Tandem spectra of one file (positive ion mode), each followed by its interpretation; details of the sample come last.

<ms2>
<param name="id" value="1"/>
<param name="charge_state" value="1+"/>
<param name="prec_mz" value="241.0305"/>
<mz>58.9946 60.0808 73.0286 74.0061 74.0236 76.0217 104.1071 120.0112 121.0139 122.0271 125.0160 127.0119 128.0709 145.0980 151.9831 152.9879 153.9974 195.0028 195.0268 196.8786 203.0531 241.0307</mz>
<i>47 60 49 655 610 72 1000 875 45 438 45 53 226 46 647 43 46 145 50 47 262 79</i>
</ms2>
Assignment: Likely Cystine, NC(CSSCC(N)C(=O)O)C(=O)O (C6H12N2O4S2, [M+H]+). Likely class: Carboxylic acids and derivatives. Estimated probability 0.84. RT 33 s.
Peaks:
- 58.9946 C2H3S+
- 60.0808 C3H10N+
- 73.0286 C3H5O2+
- 74.0061 C2H4NS+
- 74.0236 C2H4NO2+
- 76.0217 C2H6NS+
- 120.0112 C3H6NO2S+
- 122.0271 C3H8NO2S+
- 125.0160 C5H5N2S+
- 128.0709 C6H10NO2+
- 145.0980 C6H13N2O2+ loss of O2S2
- 151.9831 C3H6NO2S2+ loss of C3H7NO2
- 241.0307 precursor
Structure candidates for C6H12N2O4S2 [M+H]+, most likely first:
- 84% Cystine, NC(CSSCC(N)C(=O)O)C(=O)O
- 16% other

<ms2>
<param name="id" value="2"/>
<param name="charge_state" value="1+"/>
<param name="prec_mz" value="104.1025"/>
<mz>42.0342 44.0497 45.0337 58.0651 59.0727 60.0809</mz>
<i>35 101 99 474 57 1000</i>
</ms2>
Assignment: Unknown. RT 42 s.

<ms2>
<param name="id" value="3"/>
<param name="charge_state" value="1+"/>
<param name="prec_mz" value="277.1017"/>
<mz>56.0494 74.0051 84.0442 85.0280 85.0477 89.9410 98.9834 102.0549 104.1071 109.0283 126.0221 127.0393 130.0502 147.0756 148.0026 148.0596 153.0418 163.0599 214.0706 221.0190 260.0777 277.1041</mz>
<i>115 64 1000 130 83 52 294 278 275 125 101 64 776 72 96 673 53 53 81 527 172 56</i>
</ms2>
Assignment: [M+H]+ of C10H16N2O7; best candidate, uncertain: .gamma.-Glutamyl-L-glutamic Acid, NC(CCC(=O)NC(CCC(=O)O)C(=O)O)C(=O)O. Likely class: Carboxylic acids and derivatives. Estimated probability 0.63. RT 51 s.
Peaks:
- 56.0494 C3H6N+
- 84.0442 C4H6NO+
- 85.0280 C4H5O2+
- 102.0549 C4H8NO2+
- 104.1071 C5H14NO+
- 109.0283 C6H5O2+
- 127.0393 C6H7O3+
- 130.0502 C5H8NO3+
- 147.0756 C5H11N2O3+
- 148.0596 C5H10NO4+
- 163.0599 C6H11O5+
- 214.0706 C9H12NO5+ loss of CH5NO2
- 277.1041 precursor
Structure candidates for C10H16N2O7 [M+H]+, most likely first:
- 63% .gamma.-Glutamyl-L-glutamic Acid, NC(CCC(=O)NC(CCC(=O)O)C(=O)O)C(=O)O
- 10% Glu-glu, NC(CCC(=O)O)C(=O)NC(CCC(=O)O)C(=O)O
- 27% other

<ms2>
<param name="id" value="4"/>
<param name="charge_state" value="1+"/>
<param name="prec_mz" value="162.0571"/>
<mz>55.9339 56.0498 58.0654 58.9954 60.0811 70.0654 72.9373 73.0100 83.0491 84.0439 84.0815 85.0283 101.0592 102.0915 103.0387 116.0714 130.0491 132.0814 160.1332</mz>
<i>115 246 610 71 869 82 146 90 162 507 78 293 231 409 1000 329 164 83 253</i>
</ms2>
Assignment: Tentative composition C6H12NO2S+. Estimated probability 0.65. RT 68 s.
Peaks:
- 56.0498 C3H6N+
- 58.0654 C3H8N+
- 58.9954 C2H3S+
- 60.0811 C3H10N+
- 70.0654 C4H8N+ loss of C2H4O2S
- 73.0100 C3H5S+ loss of C3H7NO2
- 83.0491 C5H7O+ loss of CH5NOS
- 84.0439 C4H6NO+ loss of C2H6OS
- 84.0815 C5H10N+ loss of CH2O2S
- 85.0283 C4H5O2+ loss of C2H7NS
- 101.0592 C5H9O2+ loss of CH3NS
- 102.0915 C5H12NO+ loss of COS
- 116.0714 C5H10NO2+ loss of CH2S
Structure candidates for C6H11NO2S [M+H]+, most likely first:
- 10% CC1(C)NC(C(=O)O)CS1
- 90% other

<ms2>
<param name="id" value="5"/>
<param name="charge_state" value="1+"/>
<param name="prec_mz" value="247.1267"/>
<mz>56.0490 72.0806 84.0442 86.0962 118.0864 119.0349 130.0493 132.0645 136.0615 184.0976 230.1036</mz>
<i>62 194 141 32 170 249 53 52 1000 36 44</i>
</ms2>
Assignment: Mass differences fit C5H7NO3 to 118.0864. Fragments with one fitting formula: 130.0493 C5H8NO3+, 118.0864 C5H12NO2+, 72.0806 C4H10N+, 56.0490 C3H6N+. RT 97 s.

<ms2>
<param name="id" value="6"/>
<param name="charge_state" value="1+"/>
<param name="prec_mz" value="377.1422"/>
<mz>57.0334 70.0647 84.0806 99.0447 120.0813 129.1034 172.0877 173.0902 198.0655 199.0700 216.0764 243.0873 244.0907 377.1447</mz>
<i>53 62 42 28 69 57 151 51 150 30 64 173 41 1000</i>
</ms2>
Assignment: Likely Riboflavin, Cc1cc2nc3c(=O)[nH]c(=O)nc-3n(CC(O)C(O)C(O)CO)c2cc1C (C17H20N4O6, [M+H]+). Likely class: Pteridines and derivatives. Estimated probability 0.77. RT 238 s.
Peaks:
- 57.0334 C3H5O+
- 70.0647 C4H8N+
- 84.0806 C5H10N+
- 99.0447 C5H7O2+
- 120.0813 C8H10N+
- 172.0877 C10H10N3+
- 198.0655 C11H8N3O+
- 216.0764 C11H10N3O2+
- 377.1447 precursor
Structure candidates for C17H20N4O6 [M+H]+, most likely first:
- 77% Riboflavin, Cc1cc2nc3c(=O)[nH]c(=O)nc-3n(CC(O)C(O)C(O)CO)c2cc1C
- 3% Cc1cc2nc3[nH]c(=O)n(CC(O)C(O)C(O)CO)c(=O)c3nc2cc1C
- 3% Cc1cccc2c1nc1c(=O)n(C)c(=O)nc-1n2CC(O)C(O)C(O)CO
- 17% other

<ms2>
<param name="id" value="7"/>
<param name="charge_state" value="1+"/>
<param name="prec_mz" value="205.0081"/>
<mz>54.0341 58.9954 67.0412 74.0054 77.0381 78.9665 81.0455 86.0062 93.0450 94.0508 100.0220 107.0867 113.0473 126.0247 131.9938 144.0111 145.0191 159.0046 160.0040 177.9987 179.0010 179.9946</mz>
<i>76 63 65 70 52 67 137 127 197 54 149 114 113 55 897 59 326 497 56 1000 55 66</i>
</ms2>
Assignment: Tentative formulas, best first: C6H9N2O2S2+ (82% of fragment height). Top candidate: [M+H]+ of C6H8N2O2S2. Assuming C6H9N2O2S2+: peaks explained: 177.9987 C5H8NO2S2+, 159.0046 C5H7N2S2+, 144.0111 C5H6NO2S+, 131.9938 C4H6NS2+, 100.0220 C4H6NS+, 93.0450 C5H5N2+, 86.0062 C3H4NS+, 81.0455 C4H5N2+, 78.9665 CH3S2+, 77.0381 C6H5+, 74.0054 C2H4NS+, 58.9954 C2H3S+, 54.0341 C3H4N+. Mass differences fit HCN to 177.9987, CH2O2 to 159.0046. RT 253 s.

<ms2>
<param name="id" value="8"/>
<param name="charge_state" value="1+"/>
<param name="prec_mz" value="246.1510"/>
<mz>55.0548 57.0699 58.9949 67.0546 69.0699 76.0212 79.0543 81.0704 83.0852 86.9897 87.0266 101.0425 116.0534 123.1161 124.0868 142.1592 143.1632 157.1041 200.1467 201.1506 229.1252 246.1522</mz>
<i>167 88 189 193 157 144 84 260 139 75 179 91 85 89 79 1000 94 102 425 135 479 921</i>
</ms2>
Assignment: [M+H]+ of C12H23NO2S; best candidate, uncertain: 2-octyl-1,3-thiazolidine-4-carboxylic acid, CCCCCCCCC1NC(C(=O)O)CS1. Likely class: Carboxylic acids and derivatives. Estimated probability 0.69. RT 373 s.
Peaks:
- 55.0548 C4H7+
- 57.0699 C4H9+
- 58.9949 C2H3S+
- 67.0546 C5H7+
- 69.0699 C5H9+
- 76.0212 C2H6NS+
- 79.0543 C6H7+
- 81.0704 C6H9+
- 83.0852 C6H11+
- 86.9897 C3H3OS+
- 87.0266 C4H7S+
- 101.0425 C5H9S+
- 116.0534 C5H10NS+
- 123.1161 C9H15+
- 142.1592 C9H20N+
- 157.1041 C9H17S+ loss of C3H7NO2
- 200.1467 C11H22NS+ loss of CH2O2
- 229.1252 C12H21O2S+ loss of NH3
- 246.1522 precursor
Structure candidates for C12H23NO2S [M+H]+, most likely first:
- 69% 2-octyl-1,3-thiazolidine-4-carboxylic acid, CCCCCCCCC1NC(C(=O)O)CS1
- 31% other

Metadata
Organism: Mus musculus
MS platform: impact II
Material: kidney
Method: reversed-phase C18, positive mode, Impact II QTOF
Project: Analysis of dietary 13C6 isotope tracing through untargeted metabolomics - Reversephasepositive part
